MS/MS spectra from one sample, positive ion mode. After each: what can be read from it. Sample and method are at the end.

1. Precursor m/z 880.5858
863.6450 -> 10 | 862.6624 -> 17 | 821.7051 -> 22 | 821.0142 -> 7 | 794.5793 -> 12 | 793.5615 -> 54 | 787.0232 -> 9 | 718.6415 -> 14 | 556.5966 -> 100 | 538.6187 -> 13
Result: Tentative composition C45H87NO13P+. Observed at 3040 s.

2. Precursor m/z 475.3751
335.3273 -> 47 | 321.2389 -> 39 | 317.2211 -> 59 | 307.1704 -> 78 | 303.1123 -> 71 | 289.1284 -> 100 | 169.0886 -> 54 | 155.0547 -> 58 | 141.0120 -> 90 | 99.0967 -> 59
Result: The ion is C30H51O4+. A better scan would help confirm this. Much of the strong signal is not assigned to this ion. Observed at 3059 s.

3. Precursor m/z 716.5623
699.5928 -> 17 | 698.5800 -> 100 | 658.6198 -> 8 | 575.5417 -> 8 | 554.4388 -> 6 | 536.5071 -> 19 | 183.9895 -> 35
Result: Tentative composition C40H78NO9+. A better scan would help confirm this. Much of the strong signal is not assigned to this ion. Observed at 3064 s.

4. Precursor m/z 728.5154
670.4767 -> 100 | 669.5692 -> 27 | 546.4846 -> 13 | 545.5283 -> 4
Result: Ion C38H76NNaO8P+, likely [M+Na]+ of C38H76NO8P; structure open. Likely class: Glycerophospholipids. A better scan would help confirm this. (p = 0.80). Observed at 3065 s.
Annotated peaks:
- 545.5283 C37H69O2+
- 546.4846 C33H65NNaO3+

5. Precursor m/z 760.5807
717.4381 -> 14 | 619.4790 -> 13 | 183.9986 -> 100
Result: Tentative composition C42H83NO8P+. A better scan would help confirm this. Observed at 3068 s.

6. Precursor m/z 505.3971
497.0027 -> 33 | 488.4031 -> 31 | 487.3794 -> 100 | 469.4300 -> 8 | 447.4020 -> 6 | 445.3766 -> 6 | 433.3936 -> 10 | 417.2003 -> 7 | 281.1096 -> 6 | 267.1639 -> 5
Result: The ion is C30H53N2O4+. A better scan would help confirm this. Observed at 3071 s.

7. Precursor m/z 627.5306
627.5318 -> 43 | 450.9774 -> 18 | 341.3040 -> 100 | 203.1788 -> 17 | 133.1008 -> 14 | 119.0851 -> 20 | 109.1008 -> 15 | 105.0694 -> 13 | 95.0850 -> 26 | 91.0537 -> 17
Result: Tentative composition C41H71O4+. Observed at 3078 s.
Annotated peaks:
- 91.0537 C7H7+
- 95.0850 C7H11+
- 105.0694 C8H9+
- 109.1008 C8H13+
- 119.0851 C9H11+
- 133.1008 C10H13+
- 203.1788 C15H23+
- 341.3040 C21H41O3+
- 627.5318 C41H71O4+ precursor

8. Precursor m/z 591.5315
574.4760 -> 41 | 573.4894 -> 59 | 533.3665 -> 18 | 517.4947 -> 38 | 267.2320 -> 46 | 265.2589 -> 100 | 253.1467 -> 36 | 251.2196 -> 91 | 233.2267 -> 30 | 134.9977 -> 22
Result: The ion is C38H71O4+. A better scan would help confirm this. Observed at 3083 s.

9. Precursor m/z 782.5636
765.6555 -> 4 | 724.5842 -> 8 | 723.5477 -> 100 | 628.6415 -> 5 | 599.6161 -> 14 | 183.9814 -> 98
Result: Tentative composition C42H82NNaO8P+. A better scan would help confirm this. Observed at 3084 s.

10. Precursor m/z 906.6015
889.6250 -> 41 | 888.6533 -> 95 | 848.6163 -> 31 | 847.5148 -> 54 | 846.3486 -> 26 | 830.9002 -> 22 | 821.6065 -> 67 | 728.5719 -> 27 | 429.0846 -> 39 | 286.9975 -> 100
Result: Tentative composition C47H89NO13P+. Observed at 3091 s.

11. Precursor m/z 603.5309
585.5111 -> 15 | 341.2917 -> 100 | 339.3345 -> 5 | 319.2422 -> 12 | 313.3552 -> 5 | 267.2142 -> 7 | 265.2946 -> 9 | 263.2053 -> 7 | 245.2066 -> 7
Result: Tentative composition C39H71O4+. A better scan would help confirm this. Much of the strong signal is not assigned to this ion. Observed at 3092 s.

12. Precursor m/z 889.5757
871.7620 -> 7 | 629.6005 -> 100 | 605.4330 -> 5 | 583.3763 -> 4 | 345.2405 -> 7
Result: Ion C47H86O13P+, likely [M+H]+ of C47H85O13P; structure open. Likely class: Glycerophospholipids. A better scan would help confirm this. (p = 0.85). Observed at 3097 s.
Annotated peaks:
- 345.2405 C22H33O3+
- 583.3763 C32H56O7P+
- 605.4330 C36H62O5P+

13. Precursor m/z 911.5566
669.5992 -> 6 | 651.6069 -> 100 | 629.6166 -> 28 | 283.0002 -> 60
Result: Ion C47H85NaO13P+, likely [M+Na]+ of C47H85O13P; structure open. A better scan would help confirm this. (p = 0.75). Observed at 3098 s.
Annotated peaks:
- 651.6069 C45H79O2+
- 669.5992 C41H81O6+

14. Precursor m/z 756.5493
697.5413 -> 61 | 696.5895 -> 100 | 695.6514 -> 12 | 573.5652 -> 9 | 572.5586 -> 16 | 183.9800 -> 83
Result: Tentative composition C42H79NO8P+. Likely class: Glycerophospholipids. (p = 0.76). Observed at 3104 s.
Annotated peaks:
- 572.5586 C35H74NO4+
- 697.5413 C40H76NO6P+•

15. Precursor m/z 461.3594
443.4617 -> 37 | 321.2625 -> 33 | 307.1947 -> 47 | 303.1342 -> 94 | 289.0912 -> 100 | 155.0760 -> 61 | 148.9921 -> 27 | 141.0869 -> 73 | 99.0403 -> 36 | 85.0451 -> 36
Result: The ion is C29H49O4+. A better scan would help confirm this. Much of the strong signal is not assigned to this ion. Observed at 3106 s.

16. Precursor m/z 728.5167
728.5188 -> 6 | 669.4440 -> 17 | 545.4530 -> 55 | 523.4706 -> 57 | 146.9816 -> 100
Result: Ion C38H76NNaO8P+, likely [M+Na]+ of C38H76NO8P; structure open. Likely class: Glycerophospholipids. (p = 0.90). Observed at 3111 s.
Annotated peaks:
- 146.9816 C2H5NaO4P+
- 545.4530 C33H62NaO4+
- 669.4440 C35H67NaO8P+
- 728.5188 C38H76NNaO8P+ precursor

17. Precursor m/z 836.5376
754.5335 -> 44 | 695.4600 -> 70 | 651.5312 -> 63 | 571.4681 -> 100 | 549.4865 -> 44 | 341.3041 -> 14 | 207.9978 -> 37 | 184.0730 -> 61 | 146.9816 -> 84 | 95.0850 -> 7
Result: Tentative composition C46H79NO10P+. Observed at 3115 s.

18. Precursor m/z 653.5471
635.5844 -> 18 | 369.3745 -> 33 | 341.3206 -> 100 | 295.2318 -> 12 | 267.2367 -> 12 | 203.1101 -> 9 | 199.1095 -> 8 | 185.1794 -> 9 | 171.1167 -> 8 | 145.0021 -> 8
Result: The ion is C43H73O4+. Likely class: Glycerolipids. A better scan would help confirm this. (p = 0.96). Observed at 3122 s.
Annotated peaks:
- 171.1167 C13H15+
- 341.3206 C25H41+

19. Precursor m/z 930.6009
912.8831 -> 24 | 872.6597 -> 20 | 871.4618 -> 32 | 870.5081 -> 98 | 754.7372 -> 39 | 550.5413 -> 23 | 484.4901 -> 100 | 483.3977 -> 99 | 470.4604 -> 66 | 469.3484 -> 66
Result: Tentative composition C49H89NO13P+. Observed at 3132 s.

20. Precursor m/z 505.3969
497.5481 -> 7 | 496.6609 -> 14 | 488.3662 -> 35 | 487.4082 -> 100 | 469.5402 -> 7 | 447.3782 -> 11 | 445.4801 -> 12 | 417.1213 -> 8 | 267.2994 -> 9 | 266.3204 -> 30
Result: Tentative composition C30H53N2O4+. A better scan would help confirm this. Observed at 3135 s.

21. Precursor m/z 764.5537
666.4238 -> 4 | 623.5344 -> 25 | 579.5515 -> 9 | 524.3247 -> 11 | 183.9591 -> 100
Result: Tentative composition C44H79NO7P+. A better scan would help confirm this. Much of the strong signal is not assigned to this ion. Observed at 3142 s.

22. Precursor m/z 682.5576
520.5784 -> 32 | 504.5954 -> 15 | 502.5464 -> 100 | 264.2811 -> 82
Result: Probably HexCer 34:1;O2, C40H77NO8, as [M+H-H2O]+. A better scan would help confirm this. (p = 0.77). Observed at 3143 s.

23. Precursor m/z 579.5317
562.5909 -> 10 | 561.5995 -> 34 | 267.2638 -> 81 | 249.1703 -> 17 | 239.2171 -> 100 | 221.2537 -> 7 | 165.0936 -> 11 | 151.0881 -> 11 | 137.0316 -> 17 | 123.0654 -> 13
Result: The ion is C37H71O4+. A better scan would help confirm this. Observed at 3146 s.

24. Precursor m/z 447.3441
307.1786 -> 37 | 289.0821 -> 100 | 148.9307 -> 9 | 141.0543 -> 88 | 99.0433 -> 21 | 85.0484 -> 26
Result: Tentative composition C28H47O4+. A better scan would help confirm this. Much of the strong signal is not assigned to this ion. Observed at 3151 s.

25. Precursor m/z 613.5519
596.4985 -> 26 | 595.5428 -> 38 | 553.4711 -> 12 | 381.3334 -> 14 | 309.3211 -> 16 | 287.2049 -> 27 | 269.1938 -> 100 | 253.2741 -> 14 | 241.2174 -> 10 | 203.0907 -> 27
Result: Tentative composition C41H73O3+. A better scan would help confirm this. Much of the strong signal is not assigned to this ion. Observed at 3154 s.

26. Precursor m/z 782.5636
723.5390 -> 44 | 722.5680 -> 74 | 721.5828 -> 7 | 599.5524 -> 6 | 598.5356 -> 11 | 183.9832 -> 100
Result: Tentative composition C44H81NO8P+. A better scan would help confirm this. Observed at 3155 s.

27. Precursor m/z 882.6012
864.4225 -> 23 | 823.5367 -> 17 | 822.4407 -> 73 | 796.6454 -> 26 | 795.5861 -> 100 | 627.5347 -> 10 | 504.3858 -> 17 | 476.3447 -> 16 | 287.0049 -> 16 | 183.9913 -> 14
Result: Tentative composition C45H89NO13P+. Another ion of the same compound would help confirm this. Observed at 3159 s.

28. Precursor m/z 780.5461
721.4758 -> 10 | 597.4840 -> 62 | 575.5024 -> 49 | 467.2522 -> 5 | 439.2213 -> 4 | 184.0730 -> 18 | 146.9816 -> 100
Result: Ion C42H80NNaO8P+, likely [M+Na]+ of C42H80NO8P; structure open. Likely class: Glycerophospholipids. (p = 0.82). Observed at 3160 s.
Annotated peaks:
- 146.9816 C2H5NaO4P+
- 439.2213 C21H37NaO6P+
- 467.2522 C23H41NaO6P+
- 575.5024 C37H67O4+
- 721.4758 C39H71NaO8P+

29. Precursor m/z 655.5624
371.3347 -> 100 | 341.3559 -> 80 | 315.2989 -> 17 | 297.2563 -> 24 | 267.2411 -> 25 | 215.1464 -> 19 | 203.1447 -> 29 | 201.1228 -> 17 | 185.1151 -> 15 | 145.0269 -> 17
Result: The ion is C43H75O4+. A better scan would help confirm this. Much of the strong signal is not assigned to this ion. Observed at 3166 s.

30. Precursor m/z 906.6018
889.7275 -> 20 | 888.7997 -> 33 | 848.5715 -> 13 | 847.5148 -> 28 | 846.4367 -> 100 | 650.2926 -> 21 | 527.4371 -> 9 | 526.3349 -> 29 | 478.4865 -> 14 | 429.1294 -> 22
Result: Tentative composition C47H89NO13P+. Much of the strong signal is not assigned to this ion. Observed at 3166 s.

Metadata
Organism or sample type: Homo sapiens
Mass spectrometer: LTQ Orbitrap Velos
Study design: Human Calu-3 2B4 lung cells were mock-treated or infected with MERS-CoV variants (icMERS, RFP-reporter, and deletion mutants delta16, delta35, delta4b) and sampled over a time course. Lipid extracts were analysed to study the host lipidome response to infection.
Treatment: MERS-CoV expressing RFP infection
Method: lipidomics, positive mode
Time: 7 hours
Material: Calu-3 2B4 cells
Data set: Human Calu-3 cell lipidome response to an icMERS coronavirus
